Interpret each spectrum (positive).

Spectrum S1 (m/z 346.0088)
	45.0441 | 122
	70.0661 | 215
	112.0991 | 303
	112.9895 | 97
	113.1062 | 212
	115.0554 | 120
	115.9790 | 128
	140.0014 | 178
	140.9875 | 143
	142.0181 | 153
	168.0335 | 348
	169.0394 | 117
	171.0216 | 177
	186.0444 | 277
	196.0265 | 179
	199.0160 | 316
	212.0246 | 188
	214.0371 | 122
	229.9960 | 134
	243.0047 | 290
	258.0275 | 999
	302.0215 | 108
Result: Small ions: 113.1062 C6H13N2+. RT = 1473 s

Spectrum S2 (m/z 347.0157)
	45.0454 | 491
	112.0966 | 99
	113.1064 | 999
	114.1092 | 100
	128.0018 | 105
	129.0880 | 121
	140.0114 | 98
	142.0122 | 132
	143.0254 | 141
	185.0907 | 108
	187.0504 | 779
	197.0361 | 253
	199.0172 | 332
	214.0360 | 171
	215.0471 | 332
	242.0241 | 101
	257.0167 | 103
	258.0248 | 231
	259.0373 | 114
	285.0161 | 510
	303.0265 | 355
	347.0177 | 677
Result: Mass differences fit CO2 to 303.0265. Small ions: 142.0122 C5H4NO4+, 113.1064 C6H13N2+. RT = 1457 s

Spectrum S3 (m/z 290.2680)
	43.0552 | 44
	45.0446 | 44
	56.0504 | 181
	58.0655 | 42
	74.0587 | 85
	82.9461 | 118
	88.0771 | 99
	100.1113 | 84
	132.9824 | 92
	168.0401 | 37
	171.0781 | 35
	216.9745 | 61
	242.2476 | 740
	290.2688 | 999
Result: C16H36NO3+; most likely C16H35NO3 as [M+H]+. No structure assigned. A better scan would help confirm this. (p = 0.75). RT = 1466 s.
Assigned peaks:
  290.2688 = C16H36NO3+ (precursor)
  242.2476 = C15H32NO+ loss of CH4O2
  100.1113 = C6H14N+
  58.0655 = C3H8N+
  56.0504 = C3H6N+
  43.0552 = C3H7+

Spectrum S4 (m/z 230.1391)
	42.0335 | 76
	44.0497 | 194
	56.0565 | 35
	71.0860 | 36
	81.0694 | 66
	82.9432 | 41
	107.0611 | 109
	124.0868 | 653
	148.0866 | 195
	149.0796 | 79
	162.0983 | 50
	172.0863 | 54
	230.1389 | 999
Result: Ion formula probably C12H16N5+. (p = 0.67). RT = 1457 s.
Assigned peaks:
  230.1389 = C12H16N5+ (precursor)
  172.0863 = C10H10N3+ loss of C2H6N2
  148.0866 = C8H10N3+ loss of C4H6N2
  124.0868 = C6H10N3+
  107.0611 = C6H7N2+
  81.0694 = C6H9+
  71.0860 = C5H11+
  44.0497 = C2H6N+
  42.0335 = C2H4N+

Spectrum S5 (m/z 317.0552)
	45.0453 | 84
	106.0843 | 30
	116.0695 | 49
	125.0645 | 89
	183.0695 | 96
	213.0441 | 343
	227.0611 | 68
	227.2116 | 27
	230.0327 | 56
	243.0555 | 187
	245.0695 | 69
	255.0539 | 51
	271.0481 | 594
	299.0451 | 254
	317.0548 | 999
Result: Mass differences fit H2O to 299.0451, C2H2O3 to 243.0555. Small ions: 116.0695 C5H10NO2+. RT = 1486 s

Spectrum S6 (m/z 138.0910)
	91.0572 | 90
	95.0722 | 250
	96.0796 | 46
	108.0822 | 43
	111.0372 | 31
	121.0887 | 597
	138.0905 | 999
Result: C8H12NO+; most likely C8H11NO as [M+H]+. No structure assigned. (p = 0.71). RT = 1462 s.
Assigned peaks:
  138.0905 = C8H12NO+ (precursor)
  121.0887 = C8H11N+•
  96.0796 = C6H10N+ loss of C2H2O
Ranked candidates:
  2,4,6-Trimethylpyridine 1-oxide, Cc1cc(C)[n+]([O-])c(C)c1 as [M+H]+: 25%
  1-hydroxy-2,4,5-trimethylpyridin-1-ium, Cc1cc(C)[n+](O)cc1C as [M]+: 13%
  1-hydroxy-2,3,6-trimethylpyridin-1-ium, Cc1ccc(C)[n+](O)c1C as [M]+: 9%
  1-hydroxy-2,3,4-trimethylpyridin-1-ium, Cc1cc[n+](O)c(C)c1C as [M]+: 7%
  2,3,5-trimethyl-1-oxidopyridin-1-ium, Cc1cc(C)c(C)[n+]([O-])c1 as [M+H]+: 4%
  none of these: 42%

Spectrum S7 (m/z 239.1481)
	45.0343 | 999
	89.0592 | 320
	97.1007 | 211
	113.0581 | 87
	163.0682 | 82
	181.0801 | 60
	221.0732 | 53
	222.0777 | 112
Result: Likely pentaethylene glycol, OCCOCCOCCOCCOCCO or a close isomer (C10H22O6, [M+H]+). Likely class: Organooxygen compounds. (p = 0.83). RT = 1445 s.
Assigned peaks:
  97.1007 = C7H13+
  89.0592 = C4H9O2+
  45.0343 = C2H5O+
Ranked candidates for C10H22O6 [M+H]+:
  pentaethylene glycol, OCCOCCOCCOCCOCCO: 39%
  none of these: 61%

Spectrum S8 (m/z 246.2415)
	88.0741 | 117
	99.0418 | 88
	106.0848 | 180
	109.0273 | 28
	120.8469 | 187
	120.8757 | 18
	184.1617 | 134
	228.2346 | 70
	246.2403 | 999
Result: Ion formula probably C14H32NO2+. This spectrum alone may not be enough to confirm it. RT = 1488 s

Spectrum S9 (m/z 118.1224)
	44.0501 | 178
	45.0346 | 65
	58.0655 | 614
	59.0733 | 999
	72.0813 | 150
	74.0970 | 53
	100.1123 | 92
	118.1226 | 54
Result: Likely N,N-Diethylethanolamine, CCN(CC)CCO (C6H15NO, [M+H]+). Likely class: Organonitrogen compounds. (p = 0.80). RT = 1449 s.
Assigned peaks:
  118.1226 = C6H16NO+ (precursor)
  100.1123 = C6H14N+ loss of H2O
  74.0970 = C4H12N+ loss of C2H4O
  72.0813 = C4H10N+ loss of C2H6O
  58.0655 = C3H8N+ loss of C3H8O
  44.0501 = C2H6N+ loss of C4H10O
Ranked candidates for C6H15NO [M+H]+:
  N,N-Diethylethanolamine, CCN(CC)CCO: 80%
  none of these: 20%

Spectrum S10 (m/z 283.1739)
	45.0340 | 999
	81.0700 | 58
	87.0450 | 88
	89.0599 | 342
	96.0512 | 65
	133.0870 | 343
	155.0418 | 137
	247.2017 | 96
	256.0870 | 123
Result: Small ions: 89.0599 C4H9O2+, 81.0700 C6H9+, 45.0340 C2H5O+. Often a marker: 89.0599 (polyethylene glycol unit); isomers are possible. RT = 1459 s

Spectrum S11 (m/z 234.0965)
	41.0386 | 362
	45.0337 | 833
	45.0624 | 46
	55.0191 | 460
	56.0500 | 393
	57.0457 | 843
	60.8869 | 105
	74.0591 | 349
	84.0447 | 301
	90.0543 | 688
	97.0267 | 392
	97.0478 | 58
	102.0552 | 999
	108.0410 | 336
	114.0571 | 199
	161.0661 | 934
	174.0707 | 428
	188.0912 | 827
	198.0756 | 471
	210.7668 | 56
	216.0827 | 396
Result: C9H16NO6+; most likely C9H15NO6 as [M+H]+. No structure assigned. (p = 0.74). RT = 1440 s.
Assigned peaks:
  198.0756 = C9H12NO4+ loss of 2 H2O
  188.0912 = C8H14NO4+ loss of CH2O2
  102.0552 = C4H8NO2+
  90.0543 = C3H8NO2+
  84.0447 = C4H6NO+
  74.0591 = C3H8NO+
  56.0500 = C3H6N+
  45.0337 = C2H5O+
  41.0386 = C3H5+
Ranked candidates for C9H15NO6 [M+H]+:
  3-[bis(2-carboxyethyl)amino]propanoic acid, O=C(O)CCN(CCC(=O)O)CCC(=O)O: 15%
  2-[(2-carboxyethylamino)methyl]-2-ethylpropanedioic acid, CCC(CNCCC(=O)O)(C(=O)O)C(=O)O: 4%
  none of these: 81%

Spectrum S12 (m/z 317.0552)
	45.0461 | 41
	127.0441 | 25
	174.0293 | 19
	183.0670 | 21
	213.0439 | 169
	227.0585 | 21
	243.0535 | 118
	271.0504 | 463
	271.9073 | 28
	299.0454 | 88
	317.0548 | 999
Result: Mass differences fit H2O to 299.0454, CH2O2 to 271.0504. Formula candidates: C10H13N4O6S+, score 0.14. RT = 1452 s

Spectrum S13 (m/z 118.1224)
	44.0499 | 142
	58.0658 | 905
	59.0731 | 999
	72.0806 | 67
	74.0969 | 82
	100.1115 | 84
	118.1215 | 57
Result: Likely N,N-Diethylethanolamine, CCN(CC)CCO (C6H15NO, [M+H]+). Likely class: Organonitrogen compounds. (p = 0.80). RT = 1483 s.
Assigned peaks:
  118.1215 = C6H16NO+ (precursor)
  100.1115 = C6H14N+ loss of H2O
  74.0969 = C4H12N+ loss of C2H4O
  72.0806 = C4H10N+ loss of C2H6O
  58.0658 = C3H8N+ loss of C3H8O
  44.0499 = C2H6N+ loss of C4H10O
Ranked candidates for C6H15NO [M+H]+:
  N,N-Diethylethanolamine, CCN(CC)CCO: 80%
  none of these: 20%

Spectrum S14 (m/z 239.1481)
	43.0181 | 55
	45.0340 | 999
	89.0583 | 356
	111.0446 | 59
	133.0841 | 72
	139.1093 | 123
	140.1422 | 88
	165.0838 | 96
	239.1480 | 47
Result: Ion formula probably C10H23O6+. This spectrum alone may not be enough to confirm it. (p = 0.83). RT = 1490 s.
Assigned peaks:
  239.1480 = C10H23O6+ (precursor)
  111.0446 = C6H7O2+
  45.0340 = C2H5O+
  43.0181 = C2H3O+
Ranked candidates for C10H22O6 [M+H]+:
  pentaethylene glycol, OCCOCCOCCOCCOCCO: 47%
  none of these: 53%

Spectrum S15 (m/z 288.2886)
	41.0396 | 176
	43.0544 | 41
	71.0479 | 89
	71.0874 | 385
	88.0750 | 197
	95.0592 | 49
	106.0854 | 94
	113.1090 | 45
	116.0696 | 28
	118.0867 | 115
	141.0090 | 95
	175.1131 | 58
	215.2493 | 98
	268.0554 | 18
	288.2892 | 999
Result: Ion formula probably C17H38NO2+. RT = 1446 s

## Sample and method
Organism or sample type: Homo sapiens
Mass spectrometer: 6545 Q-TOF LC/MS
Dataset: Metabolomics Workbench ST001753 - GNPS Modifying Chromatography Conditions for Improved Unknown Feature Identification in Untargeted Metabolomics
Keywords: GNPS
